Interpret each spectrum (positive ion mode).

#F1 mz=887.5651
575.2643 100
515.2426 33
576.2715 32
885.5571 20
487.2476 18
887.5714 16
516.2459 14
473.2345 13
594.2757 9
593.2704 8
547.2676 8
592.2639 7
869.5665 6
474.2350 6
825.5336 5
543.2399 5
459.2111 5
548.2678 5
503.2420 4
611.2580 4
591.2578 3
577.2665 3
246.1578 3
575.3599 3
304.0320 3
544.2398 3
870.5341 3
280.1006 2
Tentative composition C55H75N4O6+. This scan alone may not settle the call. Estimated probability 0.78. It comes off at 11.1 min.
Peaks: 459.2111 = C36H27+; 473.2345 = C31H29N4O+; 543.2399 = C34H31N4O3+; 575.2643 = C35H35N4O4+; 576.2715 = C37H38NO5+; 825.5336 = C53H69N4O4+ (C2H6O2 lost); 887.5714 = precursor

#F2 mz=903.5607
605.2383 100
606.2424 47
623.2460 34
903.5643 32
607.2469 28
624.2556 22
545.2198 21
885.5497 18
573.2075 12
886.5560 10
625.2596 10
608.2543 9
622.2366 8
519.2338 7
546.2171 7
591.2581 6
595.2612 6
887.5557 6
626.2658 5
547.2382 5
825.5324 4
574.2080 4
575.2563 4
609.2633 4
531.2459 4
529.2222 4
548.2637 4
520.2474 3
Tentative composition C55H75N4O7+. Estimated probability 0.51. It comes off at 11.1 min.
Peaks: 545.2198 = C33H29N4O4+; 575.2563 = C36H35N2O5+; 591.2581 = C35H35N4O5+; 605.2383 = C35H33N4O6+; 624.2556 = C35H36N4O7+•; 825.5324 = C53H69N4O4+ (C2H6O3 lost); 885.5497 = C55H73N4O6+ (H2O lost); 886.5560 = C55H74N4O6+•; 903.5643 = precursor
Possible structures for C55H74N4O7 [M+H]+ (probability): C=Cc1c(C)c2cc3nc(c4c5[nH]c(cc6nc(cc1[nH]2)C(C=O)=C6CC)c(C)c5C(=O)C4(O)C(=O)OC)C(CCC(=O)OCCC(C)CCCC(C)CCCC(C)CCCC(C)C)C3C (in silico): 0.10; other: 0.90

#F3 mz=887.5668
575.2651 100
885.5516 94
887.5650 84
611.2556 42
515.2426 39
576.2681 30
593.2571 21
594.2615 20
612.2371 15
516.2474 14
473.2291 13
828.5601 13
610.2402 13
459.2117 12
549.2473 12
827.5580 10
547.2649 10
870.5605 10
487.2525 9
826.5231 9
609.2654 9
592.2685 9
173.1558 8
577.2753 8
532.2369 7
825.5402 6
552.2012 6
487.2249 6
Tentative composition C55H75N4O6+. This scan alone may not settle the call. It comes off at 11.1 min.

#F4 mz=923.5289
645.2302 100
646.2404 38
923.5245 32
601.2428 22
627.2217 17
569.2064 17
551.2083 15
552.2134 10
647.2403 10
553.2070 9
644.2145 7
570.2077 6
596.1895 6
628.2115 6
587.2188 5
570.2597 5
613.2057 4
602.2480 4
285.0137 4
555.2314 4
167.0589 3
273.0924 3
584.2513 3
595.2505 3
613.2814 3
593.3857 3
C55H72N4NaO7+; most likely C55H72N4O7 as [M+Na]+. No structure assigned. This scan alone may not settle the call. Estimated probability 0.71. It comes off at 11.1 min.
Peaks: 551.2083 = C34H31O7+; 587.2188 = C36H31N2O6+; 613.2057 = C34H30N4NaO6+; 627.2217 = C35H32N4NaO6+; 645.2302 = C35H34N4NaO7+; 923.5245 = precursor

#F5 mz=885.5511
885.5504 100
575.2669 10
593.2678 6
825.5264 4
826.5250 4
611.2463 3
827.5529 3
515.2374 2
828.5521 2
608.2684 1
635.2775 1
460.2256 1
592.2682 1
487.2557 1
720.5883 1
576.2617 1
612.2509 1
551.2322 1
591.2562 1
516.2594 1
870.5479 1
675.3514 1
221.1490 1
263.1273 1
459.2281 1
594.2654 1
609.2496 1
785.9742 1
Tentative composition C55H73N4O6+. Class: Tetrapyrroles and derivatives. Estimated probability 0.76. It comes off at 11.2 min.
Peaks: 221.1490 = C9H21N2O4+; 263.1273 = C15H19O4+; 459.2281 = C28H31N2O4+; 460.2256 = C32H30NO2+; 487.2557 = C25H35N4O6+; 575.2669 = C35H35N4O4+; 576.2617 = C36H36N2O5+•; 592.2682 = C37H38NO6+; 675.3514 = C41H47N4O5+; 825.5264 = C53H69N4O4+ (C2H4O2 lost); 826.5250 = C54H70N2O5+•; 828.5521 = C53H72N4O4+•; 885.5504 = precursor
Possible structures for C55H72N4O6 [M+H]+ (probability): C=CC1=C(C)C2=NC1=CC1=NC(=C(CC)C1=CO)C=c1[nH]c3c(c1C)C(=O)C(C(=O)OC)C=3C1=NC(=C2)C(C)C1CCC(=O)OCC=C(C)CCCC(C)CCCC(C)CCCC(C)C: 0.15; CC=C1c2cc3[nH]c4c(c3C)C(=O)C(C(=O)OC)=c4c3nc(cc4[nH]c(cc(n2)C1C)c(=C(C)O)c4C)C(C)C3CCC(=O)OCC=C(C)CCCC(C)CCCC(C)CCC=C(C)C: 0.05; other: 0.80

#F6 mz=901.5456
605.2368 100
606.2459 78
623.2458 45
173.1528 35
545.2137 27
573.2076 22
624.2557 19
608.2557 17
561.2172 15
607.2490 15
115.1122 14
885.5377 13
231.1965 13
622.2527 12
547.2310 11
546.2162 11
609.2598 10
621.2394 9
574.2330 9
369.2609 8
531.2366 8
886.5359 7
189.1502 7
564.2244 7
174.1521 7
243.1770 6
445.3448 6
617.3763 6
Tentative composition C55H73N4O7+. Class: Tetrapyrroles and derivatives. Estimated probability 0.65. It comes off at 11.2 min.
Peaks: 115.1122 = C7H15O+; 173.1528 = C10H21O2+; 231.1965 = C13H27O3+; 369.2609 = C16H37N2O7+; 545.2137 = C30H31N3O7+•; 574.2330 = C35H32N3O5+; 605.2368 = C35H33N4O6+; 606.2459 = C37H36NO7+; 609.2598 = C36H37N2O7+; 622.2527 = C36H36N3O7+; 624.2557 = C35H36N4O7+•
Possible structures for C55H72N4O7 [M+H]+ (probability): C=Cc1c(C)c2cc3nc(c4c5[nH]c(cc6nc(cc1[nH]2)C(C=O)=C6CC)c(C)c5C(=O)C4(O)C(=O)OC)C(CCC(=O)OCC=C(C)CCCC(C)CCCC(C)CCCC(C)C)C3C: 0.18; C=CC1=C(C)C2=NC1=CC1=NC(=C(CC)C1=CO)C=c1[nH]c3c(c1C)C(=O)C(O)(C(=O)OC)C=3C1=NC(=C2)C(C)C1CCC(=O)OCC=C(C)CCCC(C)CCCC(C)CCCC(C)C: 0.05; other: 0.77

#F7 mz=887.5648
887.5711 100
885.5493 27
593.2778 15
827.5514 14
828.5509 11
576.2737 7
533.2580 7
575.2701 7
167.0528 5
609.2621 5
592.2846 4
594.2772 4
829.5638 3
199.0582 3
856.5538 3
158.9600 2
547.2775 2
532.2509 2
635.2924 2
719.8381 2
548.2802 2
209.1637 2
Tentative composition C55H75N4O6+. This scan alone may not settle the call. It comes off at 11.2 min.

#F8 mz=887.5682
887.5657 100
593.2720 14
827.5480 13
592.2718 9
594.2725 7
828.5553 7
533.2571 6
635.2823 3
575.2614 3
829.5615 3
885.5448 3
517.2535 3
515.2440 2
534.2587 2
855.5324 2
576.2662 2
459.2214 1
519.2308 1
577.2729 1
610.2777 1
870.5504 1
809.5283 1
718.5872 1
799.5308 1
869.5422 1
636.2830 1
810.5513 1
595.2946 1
Tentative composition C55H75N4O6+. Class: Tetrapyrroles and derivatives. This scan alone may not settle the call. Estimated probability 0.80. It comes off at 11.2 min.
Peaks: 459.2214 = C23H31N4O6+; 533.2571 = C35H35NO4+•; 592.2718 = C37H38NO6+; 610.2777 = C35H38N4O6+•; 809.5283 = C54H69N2O4+ (CH6N2O2 lost); 827.5480 = C53H71N4O4+ (C2H4O2 lost); 887.5657 = precursor

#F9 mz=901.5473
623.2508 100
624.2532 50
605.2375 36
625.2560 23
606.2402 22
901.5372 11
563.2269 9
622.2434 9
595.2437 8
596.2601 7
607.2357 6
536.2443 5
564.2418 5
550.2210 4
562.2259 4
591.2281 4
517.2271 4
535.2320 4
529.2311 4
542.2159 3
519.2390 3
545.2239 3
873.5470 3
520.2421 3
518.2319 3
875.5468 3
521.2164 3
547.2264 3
[M+H]+ of C55H72N4O7; a weak lead is C=CC1=C(C)C2=NC1=CC1=NC(=C(CC)C1=CO)C=c1[nH]c3c(c1C)C(=O)C(O)(C(=O)OC)C=3C1=NC(=C2)C(C)C1CCC(=O)OCC=C(C)CCCC(C)CCCC(C)CCCC(C)C or something close to it. Estimated probability 0.56. It comes off at 11.3 min.
Peaks: 536.2443 = C34H34NO5+; 550.2210 = C34H32NO6+; 563.2269 = C33H31N4O5+; 595.2437 = C35H35N2O7+; 605.2375 = C35H33N4O6+; 623.2508 = C35H35N4O7+; 901.5372 = precursor
Possible structures for C55H72N4O7 [M+H]+ (probability): C=CC1=C(C)C2=NC1=CC1=NC(=C(CC)C1=CO)C=c1[nH]c3c(c1C)C(=O)C(O)(C(=O)OC)C=3C1=NC(=C2)C(C)C1CCC(=O)OCC=C(C)CCCC(C)CCCC(C)CCCC(C)C: 0.56; other: 0.44

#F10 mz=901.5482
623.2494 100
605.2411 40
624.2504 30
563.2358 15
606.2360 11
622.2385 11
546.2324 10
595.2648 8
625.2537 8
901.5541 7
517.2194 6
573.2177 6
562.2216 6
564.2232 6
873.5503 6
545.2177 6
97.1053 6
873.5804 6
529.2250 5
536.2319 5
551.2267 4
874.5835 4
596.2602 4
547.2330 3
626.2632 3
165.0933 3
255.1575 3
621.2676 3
[M+H]+ of C55H72N4O7; a weak lead is C=CC1=C(C)C2=NC1=CC1=NC(=C(CC)C1=CO)C=c1[nH]c3c(c1C)C(=O)C(O)(C(=O)OC)C=3C1=NC(=C2)C(C)C1CCC(=O)OCC=C(C)CCCC(C)CCCC(C)CCCC(C)C or something close to it. Estimated probability 0.56. It comes off at 11.3 min.
Peaks: 517.2194 = C31H33O7+; 529.2250 = C33H29N4O3+; 545.2177 = C33H29N4O4+; 551.2267 = C32H31N4O5+; 562.2216 = C35H32NO6+; 605.2411 = C35H33N4O6+; 606.2360 = C36H34N2O7+•; 622.2385 = C35H34N4O7+•; 623.2494 = C35H35N4O7+; 873.5503 = C54H73N4O6+ (CO lost); 901.5541 = precursor
Possible structures for C55H72N4O7 [M+H]+ (probability): C=CC1=C(C)C2=NC1=CC1=NC(=C(CC)C1=CO)C=c1[nH]c3c(c1C)C(=O)C(O)(C(=O)OC)C=3C1=NC(=C2)C(C)C1CCC(=O)OCC=C(C)CCCC(C)CCCC(C)CCCC(C)C: 0.56; other: 0.44

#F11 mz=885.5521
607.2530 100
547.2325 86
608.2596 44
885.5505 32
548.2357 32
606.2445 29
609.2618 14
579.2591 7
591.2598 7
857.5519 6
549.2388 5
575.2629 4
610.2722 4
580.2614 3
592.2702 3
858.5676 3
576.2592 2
C55H73N4O6+; most likely C55H72N4O6 as [M+H]+. No structure assigned. Class: Tetrapyrroles and derivatives. Estimated probability 0.90. It comes off at 11.4 min.
Peaks: 547.2325 = C33H31N4O4+; 579.2591 = C34H35N4O5+; 591.2598 = C35H35N4O5+; 606.2445 = C35H34N4O6+•; 607.2530 = C35H35N4O6+; 608.2596 = C35H36N4O6+•; 885.5505 = precursor
Possible structures for C55H72N4O6 [M+H]+ (probability): C=CC1=C(C)C2=NC1=CC1=NC(=C(CC)C1=CO)C=c1[nH]c3c(c1C)C(=O)C(C(=O)OC)C=3C1=NC(=C2)C(C)C1CCC(=O)OCC=C(C)CCCC(C)CCCC(C)CCCC(C)C: 0.30; C=CC1=C(C)C2=NC1=CC1=NC(=CC3=NC4=C(C5=NC(=C2)C(C)C5CCC(=O)OCC=C(C)CCCC(C)CCCC(C)CCCC(C)C)C(O)(C(=O)OC)C(=O)C4=C3C)C(CC)=C1C: 0.07; C=CC1=C2C=C3N=C(C=c4[nH]c5c(c4C)C(=O)C(C(=O)OC)C=5C4=NC(=CC(=N2)C1=CO)C(C)C4CCC(=O)OCC=C(C)CCCC(C)CCCC(C)CCCC(C)C)C(CC)=C3C: 0.04; other: 0.59

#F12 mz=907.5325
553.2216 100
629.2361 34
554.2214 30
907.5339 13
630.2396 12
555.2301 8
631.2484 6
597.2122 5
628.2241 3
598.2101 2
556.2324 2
Tentative composition C55H72N4NaO6+. Estimated probability 0.51. It comes off at 11.4 min.
Peaks: 554.2214 = C36H30N2O4+•; 555.2301 = C36H31N2O4+; 597.2122 = C34H30N4NaO5+; 907.5339 = precursor
Possible structures for C55H72N4O6 [M+Na]+ (probability): Pheophytin-b, C=Cc1c(C)c2cc3nc(c4c5[nH]c(cc6nc(cc1[nH]2)C(C=O)=C6CC)c(C)c5C(=O)C4C(=O)OC)C(CCC(=O)OCC=C(C)CCCC(C)CCCC(C)CCCC(C)C)C3C: 0.13; other: 0.87

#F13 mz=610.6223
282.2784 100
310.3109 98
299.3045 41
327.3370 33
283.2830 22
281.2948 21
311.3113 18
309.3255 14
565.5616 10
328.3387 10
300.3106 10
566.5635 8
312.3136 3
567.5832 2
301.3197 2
Formula candidates: C38H80N3O2+ (68% of fragment height). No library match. It comes off at 11.4 min.

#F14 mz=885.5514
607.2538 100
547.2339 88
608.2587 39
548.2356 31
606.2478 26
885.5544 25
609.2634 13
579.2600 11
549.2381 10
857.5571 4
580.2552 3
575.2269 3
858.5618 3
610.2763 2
C55H73N4O6+; most likely C55H72N4O6 as [M+H]+. No structure assigned. Class: Tetrapyrroles and derivatives. Estimated probability 0.90. It comes off at 11.4 min.
Peaks: 547.2339 = C33H31N4O4+; 579.2600 = C34H35N4O5+; 606.2478 = C35H34N4O6+•; 607.2538 = C35H35N4O6+; 885.5544 = precursor
Possible structures for C55H72N4O6 [M+H]+ (probability): C=CC1=C(C)C2=NC1=CC1=NC(=C(CC)C1=CO)C=c1[nH]c3c(c1C)C(=O)C(C(=O)OC)C=3C1=NC(=C2)C(C)C1CCC(=O)OCC=C(C)CCCC(C)CCCC(C)CCCC(C)C: 0.30; C=CC1=C(C)C2=NC1=CC1=NC(=CC3=NC4=C(C5=NC(=C2)C(C)C5CCC(=O)OCC=C(C)CCCC(C)CCCC(C)CCCC(C)C)C(O)(C(=O)OC)C(=O)C4=C3C)C(CC)=C1C: 0.07; C=CC1=C2C=C3N=C(C=c4[nH]c5c(c4C)C(=O)C(C(=O)OC)C=5C4=NC(=CC(=N2)C1=CO)C(C)C4CCC(=O)OCC=C(C)CCCC(C)CCCC(C)CCCC(C)C)C(CC)=C3C: 0.04; other: 0.59

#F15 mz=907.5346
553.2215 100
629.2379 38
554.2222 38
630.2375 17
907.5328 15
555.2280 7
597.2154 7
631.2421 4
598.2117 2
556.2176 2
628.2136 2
Tentative composition C55H72N4NaO6+. Estimated probability 0.51. It comes off at 11.4 min.
Possible structures for C55H72N4O6 [M+Na]+ (probability): Pheophytin-b, C=Cc1c(C)c2cc3nc(c4c5[nH]c(cc6nc(cc1[nH]2)C(C=O)=C6CC)c(C)c5C(=O)C4C(=O)OC)C(CCC(=O)OCC=C(C)CCCC(C)CCCC(C)CCCC(C)C)C3C: 0.13; other: 0.87

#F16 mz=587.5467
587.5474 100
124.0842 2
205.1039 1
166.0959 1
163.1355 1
Ion formula C36H72N2NaO2+; adduct and structure open. This ion alone may not settle the call. It comes off at 11.4 min.

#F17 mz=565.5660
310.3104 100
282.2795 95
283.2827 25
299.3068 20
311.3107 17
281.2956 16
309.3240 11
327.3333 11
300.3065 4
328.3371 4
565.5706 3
[M+H]+ of C36H72N2O2; probably N-[2-(hexadecanoylamino)ethyl]octadecanamide, CCCCCCCCCCCCCCCCCC(=O)NCCNC(=O)CCCCCCCCCCCCCCC or a near isomer. Class: Fatty Acyls. Estimated probability 0.73. It comes off at 11.5 min.
Peaks: 281.2956 = C18H37N2+; 282.2795 = C18H36NO+; 299.3068 = C18H39N2O+; 310.3104 = C20H40NO+; 565.5706 = precursor
Possible structures for C36H72N2O2 [M+H]+ (probability): N-[2-(hexadecanoylamino)ethyl]octadecanamide, CCCCCCCCCCCCCCCCCC(=O)NCCNC(=O)CCCCCCCCCCCCCCC: 0.73; other: 0.27

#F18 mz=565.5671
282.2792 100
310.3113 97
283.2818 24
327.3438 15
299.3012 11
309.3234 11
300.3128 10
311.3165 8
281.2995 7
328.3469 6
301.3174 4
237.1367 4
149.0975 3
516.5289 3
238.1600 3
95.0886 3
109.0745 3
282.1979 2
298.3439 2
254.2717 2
[M+H]+ of C36H72N2O2; probably N-[2-(hexadecanoylamino)ethyl]octadecanamide, CCCCCCCCCCCCCCCCCC(=O)NCCNC(=O)CCCCCCCCCCCCCCC or a near isomer. Class: Fatty Acyls. This scan alone may not settle the call. Estimated probability 0.73. It comes off at 11.5 min.
Peaks: 282.2792 = C18H36NO+; 310.3113 = C20H40NO+
Possible structures for C36H72N2O2 [M+H]+ (probability): N-[2-(hexadecanoylamino)ethyl]octadecanamide, CCCCCCCCCCCCCCCCCC(=O)NCCNC(=O)CCCCCCCCCCCCCCC: 0.73; other: 0.27

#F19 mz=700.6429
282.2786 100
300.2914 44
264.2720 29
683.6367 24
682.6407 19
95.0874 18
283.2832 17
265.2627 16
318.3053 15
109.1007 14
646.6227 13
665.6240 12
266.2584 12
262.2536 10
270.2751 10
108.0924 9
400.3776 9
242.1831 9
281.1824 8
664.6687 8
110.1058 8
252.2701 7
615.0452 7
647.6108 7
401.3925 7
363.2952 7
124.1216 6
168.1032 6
A weak lead: Cer 42:0;O5, C42H85NO6, [M+H]+. It comes off at 11.6 min.

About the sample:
Organism: Atta texana
Instrument: maXis
Study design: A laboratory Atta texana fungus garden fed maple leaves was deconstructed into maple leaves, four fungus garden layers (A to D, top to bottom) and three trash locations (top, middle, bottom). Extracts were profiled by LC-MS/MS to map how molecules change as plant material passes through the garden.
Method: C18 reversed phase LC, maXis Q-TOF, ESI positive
Setting: fungus garden layer B
Extract: dichloromethane-methanol (2:1)
Material: fungus garden
Study: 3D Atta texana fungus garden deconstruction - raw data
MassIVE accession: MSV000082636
